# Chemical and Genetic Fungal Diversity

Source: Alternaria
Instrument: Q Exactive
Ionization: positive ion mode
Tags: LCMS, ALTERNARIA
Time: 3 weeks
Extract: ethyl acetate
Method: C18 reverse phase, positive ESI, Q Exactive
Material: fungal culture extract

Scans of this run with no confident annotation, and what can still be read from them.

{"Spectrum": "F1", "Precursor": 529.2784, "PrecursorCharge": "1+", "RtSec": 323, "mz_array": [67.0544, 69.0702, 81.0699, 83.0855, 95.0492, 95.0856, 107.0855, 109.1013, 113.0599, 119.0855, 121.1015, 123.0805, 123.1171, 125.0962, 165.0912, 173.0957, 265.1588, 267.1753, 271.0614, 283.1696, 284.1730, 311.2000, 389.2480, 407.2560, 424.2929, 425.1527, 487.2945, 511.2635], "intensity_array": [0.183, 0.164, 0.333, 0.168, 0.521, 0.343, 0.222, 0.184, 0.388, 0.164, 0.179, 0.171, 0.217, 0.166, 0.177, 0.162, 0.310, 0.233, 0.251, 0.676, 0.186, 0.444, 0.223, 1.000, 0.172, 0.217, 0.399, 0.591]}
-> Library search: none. Formula: undetermined. Low-mass fragments fit 165.0912 C10H13O2+, 125.0962 C8H13O+, 123.1171 C9H15+, 123.0805 C8H11O+, 121.1015 C9H13+, 119.0855 C9H11+, 113.0599 C6H9O2+, 109.1013 C8H13+, 107.0855 C8H11+, 95.0856 C7H11+, 95.0492 C6H7O+, 83.0855 C6H11+, 81.0699 C6H9+, 69.0702 C5H9+, 67.0544 C5H7+.

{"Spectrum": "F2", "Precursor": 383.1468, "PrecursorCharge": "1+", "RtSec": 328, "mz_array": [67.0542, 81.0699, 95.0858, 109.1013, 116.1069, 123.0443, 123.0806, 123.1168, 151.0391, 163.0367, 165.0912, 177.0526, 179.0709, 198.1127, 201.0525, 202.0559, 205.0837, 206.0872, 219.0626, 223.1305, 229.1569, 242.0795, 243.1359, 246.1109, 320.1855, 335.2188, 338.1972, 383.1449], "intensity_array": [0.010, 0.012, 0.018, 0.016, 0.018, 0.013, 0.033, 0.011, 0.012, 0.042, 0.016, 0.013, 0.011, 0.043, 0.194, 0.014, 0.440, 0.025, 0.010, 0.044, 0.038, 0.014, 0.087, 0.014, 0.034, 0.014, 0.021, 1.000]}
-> C20H24NaO6+; most likely C20H24O6 as [M+Na]+. No structure assigned. A better scan would help confirm this.
Peak assignments: 95.0858 C7H11+; 123.0806 C8H11O+; 163.0367 C7H8NaO3+; 201.0525 C10H10NaO3+; 205.0837 C10H14NaO3+; 243.1359 C14H20NaO2+; 383.1449 C20H24NaO6+ precursor

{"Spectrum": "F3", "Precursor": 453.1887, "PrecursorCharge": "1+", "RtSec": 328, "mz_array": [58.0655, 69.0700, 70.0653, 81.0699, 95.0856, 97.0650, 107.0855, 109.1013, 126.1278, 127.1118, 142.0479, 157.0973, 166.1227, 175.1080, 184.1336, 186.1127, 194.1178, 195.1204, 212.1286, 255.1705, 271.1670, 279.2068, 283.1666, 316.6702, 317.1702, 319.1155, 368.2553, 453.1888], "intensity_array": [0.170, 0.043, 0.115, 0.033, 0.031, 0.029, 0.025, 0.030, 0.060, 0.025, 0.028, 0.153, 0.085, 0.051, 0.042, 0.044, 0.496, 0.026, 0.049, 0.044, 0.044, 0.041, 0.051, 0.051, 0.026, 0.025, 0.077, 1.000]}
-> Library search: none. Tentative formulas, best first: C22H25N6O5+ (87% of fragment height). Low-mass fragments fit 166.1227 C10H16NO+, 157.0973 C7H13N2O2+, 127.1118 C8H15O+, 126.1278 C8H16N+, 109.1013 C8H13+, 107.0855 C8H11+, 97.0650 C6H9O+, 95.0856 C7H11+, 81.0699 C6H9+, 70.0653 C4H8N+, 69.0700 C5H9+, 58.0655 C3H8N+. Often a marker: 70.0653 (proline immonium); isomers are possible.

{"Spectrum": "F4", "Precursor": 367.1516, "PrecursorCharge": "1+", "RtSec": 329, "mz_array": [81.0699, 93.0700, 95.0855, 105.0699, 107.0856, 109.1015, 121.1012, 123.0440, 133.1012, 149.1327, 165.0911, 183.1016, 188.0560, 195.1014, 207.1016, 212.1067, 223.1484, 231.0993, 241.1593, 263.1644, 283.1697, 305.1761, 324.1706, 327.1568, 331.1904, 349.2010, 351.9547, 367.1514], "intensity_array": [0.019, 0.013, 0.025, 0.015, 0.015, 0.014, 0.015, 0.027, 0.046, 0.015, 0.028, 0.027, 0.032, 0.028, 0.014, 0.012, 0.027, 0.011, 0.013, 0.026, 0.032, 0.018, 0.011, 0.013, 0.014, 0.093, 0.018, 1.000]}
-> Ion formula C20H24NaO5+; adduct and structure open. This ion alone may not settle the call.
Peak assignments: 81.0699 C6H9+; 93.0700 C7H9+; 95.0855 C7H11+; 105.0699 C8H9+; 107.0856 C8H11+; 109.1015 C8H13+; 121.1012 C9H13+; 123.0440 C7H7O2+; 133.1012 C10H13+; 149.1327 C11H17+; 165.0911 C10H13O2+; 183.1016 C10H15O3+; 195.1014 C11H15O3+; 207.1016 C12H15O3+; 223.1484 C17H19+; 231.0993 C12H16NaO3+; 241.1593 C17H21O+; 263.1644 C16H23O3+; 283.1697 C19H23O2+ loss of CHNaO3; 367.1514 C20H24NaO5+ precursor

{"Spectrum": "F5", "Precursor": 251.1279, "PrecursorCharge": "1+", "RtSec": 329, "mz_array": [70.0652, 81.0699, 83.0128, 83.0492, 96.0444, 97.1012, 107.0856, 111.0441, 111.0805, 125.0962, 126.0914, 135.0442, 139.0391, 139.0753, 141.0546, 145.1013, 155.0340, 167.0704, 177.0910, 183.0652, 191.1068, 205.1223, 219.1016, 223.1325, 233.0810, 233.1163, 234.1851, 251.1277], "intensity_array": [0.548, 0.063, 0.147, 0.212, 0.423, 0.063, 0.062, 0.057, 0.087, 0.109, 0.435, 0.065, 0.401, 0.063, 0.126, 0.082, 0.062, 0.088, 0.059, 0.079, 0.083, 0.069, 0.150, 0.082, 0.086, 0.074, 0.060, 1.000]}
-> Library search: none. Formula: undetermined. Losses from the precursor: CO to 223.1325, CH4O to 219.1016, C2H4O2 to 191.1068, C5H8 to 183.0652. Low-mass fragments fit 167.0704 C9H11O3+, 155.0340 C7H7O4+, 145.1013 C11H13+, 141.0546 C7H9O3+, 139.0391 C7H7O3+, 126.0914 C7H12NO+, 125.0962 C8H13O+, 111.0805 C7H11O+, 111.0441 C6H7O2+, 107.0856 C8H11+, 97.1012 C7H13+, 83.0492 C5H7O+, 83.0128 C4H3O2+, 81.0699 C6H9+, 70.0652 C4H8N+. Often a marker: 70.0652 (proline immonium); isomers are possible.

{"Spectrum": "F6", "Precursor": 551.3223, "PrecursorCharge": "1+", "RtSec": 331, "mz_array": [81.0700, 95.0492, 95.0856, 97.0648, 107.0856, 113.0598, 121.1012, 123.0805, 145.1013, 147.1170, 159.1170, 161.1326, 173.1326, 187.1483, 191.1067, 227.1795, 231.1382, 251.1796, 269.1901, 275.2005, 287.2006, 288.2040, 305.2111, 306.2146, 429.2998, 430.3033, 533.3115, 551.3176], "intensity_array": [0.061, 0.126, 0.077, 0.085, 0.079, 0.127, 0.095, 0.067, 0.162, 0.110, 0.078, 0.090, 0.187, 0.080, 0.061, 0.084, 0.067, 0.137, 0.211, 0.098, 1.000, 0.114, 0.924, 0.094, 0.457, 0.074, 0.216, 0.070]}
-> Ion formula probably C30H47O9+.
Peak assignments: 81.0700 C6H9+; 95.0492 C6H7O+; 95.0856 C7H11+; 97.0648 C6H9O+; 107.0856 C8H11+; 113.0598 C6H9O2+; 121.1012 C9H13+; 123.0805 C8H11O+; 145.1013 C11H13+; 147.1170 C11H15+; 159.1170 C12H15+; 161.1326 C12H17+; 173.1326 C13H17+; 187.1483 C14H19+; 191.1067 C12H15O2+; 227.1795 C17H23+; 231.1382 C15H19O2+; 251.1796 C19H23+; 269.1901 C19H25O+; 275.2005 C18H27O2+; 287.2006 C19H27O2+; 305.2111 C19H29O3+; 429.2998 C27H41O4+; 533.3115 C30H45O8+ loss of H2O; 551.3176 C30H47O9+ precursor

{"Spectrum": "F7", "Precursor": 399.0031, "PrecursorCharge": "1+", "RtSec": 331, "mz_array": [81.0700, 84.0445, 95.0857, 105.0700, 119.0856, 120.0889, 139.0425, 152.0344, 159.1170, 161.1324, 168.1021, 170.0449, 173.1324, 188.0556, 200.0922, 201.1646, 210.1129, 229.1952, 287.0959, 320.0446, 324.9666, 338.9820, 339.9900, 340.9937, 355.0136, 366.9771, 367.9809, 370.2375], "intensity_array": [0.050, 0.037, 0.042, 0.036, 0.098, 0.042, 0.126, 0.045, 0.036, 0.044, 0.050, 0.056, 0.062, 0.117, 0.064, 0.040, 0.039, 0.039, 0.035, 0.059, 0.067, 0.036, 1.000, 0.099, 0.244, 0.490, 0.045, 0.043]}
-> C17H13Cl2O7+; most likely C17H12Cl2O7 as [M+H]+. No structure assigned. Likely class: Benzofurans. A better scan would help confirm this.
Peak assignments: 81.0700 C6H9+; 119.0856 C9H11+; 324.9666 C14H7Cl2O5+ loss of C3H6O2; 339.9900 C15H10Cl2O5+•; 355.0136 C16H13Cl2O5+ loss of CO2; 366.9771 C16H9Cl2O6+ loss of CH4O
Chance of each structure for C17H12Cl2O7 [M+H]+: Geodin, COC(=O)C1=CC(=O)C=C(OC)C12Oc1c(Cl)c(C)c(Cl)c(O)c1C2=O: 24%; COC(=O)C1=CC(=O)C=C(C)C12Oc1c(Cl)c(OC)c(Cl)c(O)c1C2=O (in silico): 4%; not listed: 72%

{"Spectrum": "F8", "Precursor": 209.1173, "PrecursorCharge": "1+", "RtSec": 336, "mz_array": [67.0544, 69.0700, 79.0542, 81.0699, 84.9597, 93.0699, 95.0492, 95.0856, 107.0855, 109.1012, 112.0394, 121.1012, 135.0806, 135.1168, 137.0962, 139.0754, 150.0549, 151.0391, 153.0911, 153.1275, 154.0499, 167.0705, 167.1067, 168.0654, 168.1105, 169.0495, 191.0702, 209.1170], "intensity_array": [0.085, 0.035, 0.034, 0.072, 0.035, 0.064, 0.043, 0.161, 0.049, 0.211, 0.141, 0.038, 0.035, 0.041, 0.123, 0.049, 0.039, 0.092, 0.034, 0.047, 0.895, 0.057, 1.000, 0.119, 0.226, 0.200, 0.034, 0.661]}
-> Ion formula C12H17O3+; adduct and structure open.

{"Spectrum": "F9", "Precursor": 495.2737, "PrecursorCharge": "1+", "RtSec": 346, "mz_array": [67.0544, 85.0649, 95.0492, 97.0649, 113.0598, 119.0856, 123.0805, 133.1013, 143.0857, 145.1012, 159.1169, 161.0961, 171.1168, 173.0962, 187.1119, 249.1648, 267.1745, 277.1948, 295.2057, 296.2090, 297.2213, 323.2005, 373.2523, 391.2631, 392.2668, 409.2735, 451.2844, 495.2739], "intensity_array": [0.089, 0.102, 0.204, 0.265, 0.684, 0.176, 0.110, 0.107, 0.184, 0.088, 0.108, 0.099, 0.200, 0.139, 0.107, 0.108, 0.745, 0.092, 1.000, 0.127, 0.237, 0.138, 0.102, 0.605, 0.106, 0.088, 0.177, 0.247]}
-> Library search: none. Tentative formulas, best first: C30H39O6+ (90% of fragment height). Under C30H39O6+: main product ions: 451.2844 C29H39O4+, 409.2735 C27H37O3+, 391.2631 C27H35O2+, 373.2523 C27H33O+, 323.2005 C22H27O2+, 297.2213 C21H29O+, 295.2057 C21H27O+, 277.1948 C21H25+, 267.1745 C19H23O+, 249.1648 C19H21+, 187.1119 C13H15O+, 173.0962 C12H13O+, 171.1168 C13H15+, 161.0961 C11H13O+, 159.1169 C12H15+, 145.1012 C11H13+, 143.0857 C11H11+, 133.1013 C10H13+, 123.0805 C8H11O+, 119.0856 C9H11+, 113.0598 C6H9O2+, 97.0649 C6H9O+, 95.0492 C6H7O+, 85.0649 C5H9O+, 67.0544 C5H7+. Losses from the precursor: CO2 to 451.2844.

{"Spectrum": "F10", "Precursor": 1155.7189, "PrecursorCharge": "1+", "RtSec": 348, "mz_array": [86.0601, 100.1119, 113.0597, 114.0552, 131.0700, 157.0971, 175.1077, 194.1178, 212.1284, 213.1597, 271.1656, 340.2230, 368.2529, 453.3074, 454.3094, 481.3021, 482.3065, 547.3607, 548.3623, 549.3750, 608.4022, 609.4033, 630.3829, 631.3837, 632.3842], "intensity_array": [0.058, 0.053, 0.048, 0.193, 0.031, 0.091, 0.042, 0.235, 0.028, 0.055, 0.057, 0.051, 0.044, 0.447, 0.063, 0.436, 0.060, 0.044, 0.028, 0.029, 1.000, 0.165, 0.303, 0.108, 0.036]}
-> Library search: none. Formula: undetermined. Low-mass fragments fit 157.0971 C7H13N2O2+, 114.0552 C5H8NO2+, 100.1119 C6H14N+, 86.0601 C4H8NO+.

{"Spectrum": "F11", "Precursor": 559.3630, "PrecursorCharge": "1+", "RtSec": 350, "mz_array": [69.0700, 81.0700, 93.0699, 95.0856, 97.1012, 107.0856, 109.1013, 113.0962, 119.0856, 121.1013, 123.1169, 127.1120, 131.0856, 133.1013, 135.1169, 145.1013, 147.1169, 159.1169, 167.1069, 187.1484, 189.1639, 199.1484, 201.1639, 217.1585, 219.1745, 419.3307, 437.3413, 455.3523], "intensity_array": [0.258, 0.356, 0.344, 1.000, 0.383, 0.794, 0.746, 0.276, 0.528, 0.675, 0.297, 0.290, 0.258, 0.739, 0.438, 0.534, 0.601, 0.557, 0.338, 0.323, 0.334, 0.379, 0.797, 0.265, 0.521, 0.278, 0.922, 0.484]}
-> Ion formula probably C33H51O7+.
Peak assignments: 69.0700 C5H9+; 81.0700 C6H9+; 93.0699 C7H9+; 95.0856 C7H11+; 97.1012 C7H13+; 107.0856 C8H11+; 109.1013 C8H13+; 113.0962 C7H13O+; 119.0856 C9H11+; 121.1013 C9H13+; 123.1169 C9H15+; 127.1120 C8H15O+; 131.0856 C10H11+; 133.1013 C10H13+; 135.1169 C10H15+; 145.1013 C11H13+; 147.1169 C11H15+; 159.1169 C12H15+; 167.1069 C10H15O2+; 187.1484 C14H19+; 189.1639 C14H21+; 199.1484 C15H19+; 201.1639 C15H21+; 217.1585 C15H21O+; 219.1745 C15H23O+; 419.3307 C30H43O+; 437.3413 C30H45O2+; 455.3523 C30H47O3+

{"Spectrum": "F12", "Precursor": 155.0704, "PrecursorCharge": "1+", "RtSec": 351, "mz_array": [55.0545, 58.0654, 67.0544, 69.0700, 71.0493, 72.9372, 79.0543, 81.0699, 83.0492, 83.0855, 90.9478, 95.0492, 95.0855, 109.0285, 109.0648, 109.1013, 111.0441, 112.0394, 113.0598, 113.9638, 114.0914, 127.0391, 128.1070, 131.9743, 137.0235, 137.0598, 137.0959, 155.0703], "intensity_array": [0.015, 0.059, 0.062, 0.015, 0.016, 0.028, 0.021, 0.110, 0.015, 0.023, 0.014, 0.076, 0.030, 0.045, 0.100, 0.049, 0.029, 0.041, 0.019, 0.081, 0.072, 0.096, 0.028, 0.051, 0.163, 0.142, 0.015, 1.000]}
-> C8H11O3+; most likely C8H10O3 as [M+H]+. No structure assigned.
Peak assignments: 55.0545 C4H7+; 67.0544 C5H7+ loss of C3H4O3; 69.0700 C5H9+ loss of C3H2O3; 71.0493 C4H7O+ loss of C4H4O2; 79.0543 C6H7+ loss of C2H4O3; 81.0699 C6H9+ loss of C2H2O3; 83.0492 C5H7O+ loss of C3H4O2; 83.0855 C6H11+ loss of C2O3; 95.0492 C6H7O+ loss of C2H4O2; 109.0285 C6H5O2+ loss of C2H6O; 109.0648 C7H9O+ loss of CH2O2; 111.0441 C6H7O2+ loss of C2H4O; 113.0598 C6H9O2+ loss of C2H2O; 127.0391 C6H7O3+ loss of C2H4; 137.0598 C8H9O2+ loss of H2O; 155.0703 C8H11O3+ precursor

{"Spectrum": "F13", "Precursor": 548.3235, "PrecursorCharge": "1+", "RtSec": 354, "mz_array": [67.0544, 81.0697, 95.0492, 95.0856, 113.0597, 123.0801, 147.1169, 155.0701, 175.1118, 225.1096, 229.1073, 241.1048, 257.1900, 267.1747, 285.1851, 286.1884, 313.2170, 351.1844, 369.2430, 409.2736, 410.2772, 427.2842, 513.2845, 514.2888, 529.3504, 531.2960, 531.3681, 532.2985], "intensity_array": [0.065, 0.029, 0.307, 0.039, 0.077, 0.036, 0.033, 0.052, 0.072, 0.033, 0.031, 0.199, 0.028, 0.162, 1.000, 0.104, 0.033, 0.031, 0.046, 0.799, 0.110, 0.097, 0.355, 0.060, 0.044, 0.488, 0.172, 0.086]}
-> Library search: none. Tentative formulas, best first: C30H46NO8+ (72% of fragment height). Losses from the precursor: NH3 to 531.2960. Low-mass fragments fit 155.0701 C8H11O3+, 113.0597 C6H9O2+, 95.0492 C6H7O+, 67.0544 C5H7+.

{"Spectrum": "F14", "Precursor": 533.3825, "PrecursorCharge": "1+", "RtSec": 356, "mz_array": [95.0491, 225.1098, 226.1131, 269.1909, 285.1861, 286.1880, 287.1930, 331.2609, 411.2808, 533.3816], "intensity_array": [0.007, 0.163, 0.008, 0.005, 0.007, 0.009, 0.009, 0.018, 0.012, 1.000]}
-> C30H54NaO6+; most likely C30H54O6 as [M+Na]+. No structure assigned.
Peak assignments: 95.0491 C6H7O+; 225.1098 C10H18NaO4+; 331.2609 C20H36NaO2+; 533.3816 C30H54NaO6+ precursor

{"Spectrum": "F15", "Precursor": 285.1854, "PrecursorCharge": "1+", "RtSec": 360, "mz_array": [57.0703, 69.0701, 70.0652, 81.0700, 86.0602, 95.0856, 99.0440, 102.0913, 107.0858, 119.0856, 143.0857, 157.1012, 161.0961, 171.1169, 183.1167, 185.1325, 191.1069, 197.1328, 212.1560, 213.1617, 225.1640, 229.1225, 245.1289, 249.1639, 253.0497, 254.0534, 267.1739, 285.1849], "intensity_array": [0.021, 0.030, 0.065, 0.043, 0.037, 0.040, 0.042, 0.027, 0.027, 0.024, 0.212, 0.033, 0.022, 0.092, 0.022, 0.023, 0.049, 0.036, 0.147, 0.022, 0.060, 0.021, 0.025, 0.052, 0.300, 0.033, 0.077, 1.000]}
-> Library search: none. Formula: undetermined. Losses from the precursor: H2O to 267.1739, 2 H2O to 249.1639, C2H4O2 to 225.1640. Low-mass fragments fit 171.1169 C13H15+, 157.1012 C12H13+, 143.0857 C11H11+, 119.0856 C9H11+, 107.0858 C8H11+, 99.0440 C5H7O2+, 95.0856 C7H11+, 81.0700 C6H9+, 70.0652 C4H8N+, 69.0701 C5H9+, 57.0703 C4H9+. Often a marker: 70.0652 (proline immonium); isomers are possible.

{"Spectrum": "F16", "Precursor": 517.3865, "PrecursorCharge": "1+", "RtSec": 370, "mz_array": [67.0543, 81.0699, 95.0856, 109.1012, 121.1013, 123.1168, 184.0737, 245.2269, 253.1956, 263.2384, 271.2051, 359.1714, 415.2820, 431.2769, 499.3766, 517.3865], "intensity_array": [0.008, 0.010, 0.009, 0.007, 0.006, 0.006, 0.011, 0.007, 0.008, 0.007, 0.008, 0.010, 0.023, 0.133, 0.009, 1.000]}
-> Ion formula probably C30H54NaO5+.
Peak assignments: 67.0543 C5H7+; 81.0699 C6H9+; 95.0856 C7H11+; 109.1012 C8H13+; 121.1013 C9H13+; 123.1168 C9H15+; 245.2269 C18H29+; 253.1956 C19H25+; 271.2051 C19H27O+; 415.2820 C24H40NaO4+; 431.2769 C24H40NaO5+ loss of C6H14; 499.3766 C30H52NaO4+ loss of H2O; 517.3865 C30H54NaO5+ precursor

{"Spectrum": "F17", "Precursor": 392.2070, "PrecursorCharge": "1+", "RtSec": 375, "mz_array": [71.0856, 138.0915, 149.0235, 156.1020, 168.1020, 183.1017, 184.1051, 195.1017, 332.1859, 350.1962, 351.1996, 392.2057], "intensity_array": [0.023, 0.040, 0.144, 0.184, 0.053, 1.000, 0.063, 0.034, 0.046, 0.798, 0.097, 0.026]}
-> C21H30NO6+; most likely C21H29NO6 as [M+H]+. No structure assigned.
Peak assignments: 149.0235 C8H5O3+; 156.1020 C8H14NO2+; 168.1020 C9H14NO2+; 183.1017 C10H15O3+; 332.1859 C19H26NO4+ loss of C2H4O2; 350.1962 C19H28NO5+ loss of C2H2O; 392.2057 C21H30NO6+ precursor

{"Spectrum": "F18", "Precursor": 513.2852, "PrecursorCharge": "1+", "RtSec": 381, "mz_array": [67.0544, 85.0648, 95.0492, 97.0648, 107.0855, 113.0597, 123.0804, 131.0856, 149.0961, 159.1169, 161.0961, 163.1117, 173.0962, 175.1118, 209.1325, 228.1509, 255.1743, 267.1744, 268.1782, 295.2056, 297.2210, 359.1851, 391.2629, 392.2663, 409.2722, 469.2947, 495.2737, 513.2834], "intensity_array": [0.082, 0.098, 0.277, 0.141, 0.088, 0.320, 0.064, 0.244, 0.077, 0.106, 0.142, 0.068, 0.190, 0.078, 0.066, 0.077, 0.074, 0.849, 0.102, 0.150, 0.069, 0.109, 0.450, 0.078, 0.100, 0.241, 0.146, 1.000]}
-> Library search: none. Formula: undetermined. Losses from the precursor: H2O to 495.2737, CO2 to 469.2947. Low-mass fragments fit 163.1117 C11H15O+, 159.1169 C12H15+, 149.0961 C10H13O+, 131.0856 C10H11+, 123.0804 C8H11O+, 113.0597 C6H9O2+, 107.0855 C8H11+, 97.0648 C6H9O+, 95.0492 C6H7O+, 85.0648 C5H9O+, 67.0544 C5H7+.

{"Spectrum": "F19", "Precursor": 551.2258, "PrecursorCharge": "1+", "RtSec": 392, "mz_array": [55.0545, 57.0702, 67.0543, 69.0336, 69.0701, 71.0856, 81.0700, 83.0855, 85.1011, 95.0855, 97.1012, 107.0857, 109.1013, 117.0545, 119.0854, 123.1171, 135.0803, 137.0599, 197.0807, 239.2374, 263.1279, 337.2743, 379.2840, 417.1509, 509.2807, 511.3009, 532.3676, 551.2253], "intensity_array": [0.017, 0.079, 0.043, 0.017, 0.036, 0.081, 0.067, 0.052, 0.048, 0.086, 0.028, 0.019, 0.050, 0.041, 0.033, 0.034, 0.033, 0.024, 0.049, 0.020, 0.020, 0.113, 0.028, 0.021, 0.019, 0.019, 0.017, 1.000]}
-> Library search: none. Tentative formulas, best first: C24H40O12P+ (100% of fragment height). Low-mass fragments fit 137.0599 C8H9O2+, 135.0803 C9H11O+, 123.1171 C9H15+, 119.0854 C9H11+, 117.0545 C5H9O3+, 109.1013 C8H13+, 107.0857 C8H11+, 97.1012 C7H13+, 95.0855 C7H11+, 85.1011 C6H13+, 83.0855 C6H11+, 81.0700 C6H9+, 71.0856 C5H11+, 69.0701 C5H9+, 69.0336 C4H5O+, 67.0543 C5H7+, 57.0702 C4H9+, 55.0545 C4H7+.
